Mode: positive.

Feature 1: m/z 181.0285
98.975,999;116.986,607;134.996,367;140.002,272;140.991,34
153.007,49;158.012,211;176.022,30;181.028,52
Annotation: Probably not a sample metabolite as such: calcium adduct ion, CaC6H9N2O2+. Confidence 0.89. It comes off at 576 s.

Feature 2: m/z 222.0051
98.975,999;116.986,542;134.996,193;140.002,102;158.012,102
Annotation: Probably not a sample metabolite as such: calcium adduct ion, CaC6H9NO4Na+. Confidence 0.94. It comes off at 577 s.

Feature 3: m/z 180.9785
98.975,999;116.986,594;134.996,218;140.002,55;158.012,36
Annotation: Reads as inorganic or metal-containing ion. Confidence 0.80. It comes off at 579 s.

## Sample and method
Mass spectrometer: Thermo Fusion
Run details: material: metabolite standards; run type: standard; method: positive ion mode
Dataset: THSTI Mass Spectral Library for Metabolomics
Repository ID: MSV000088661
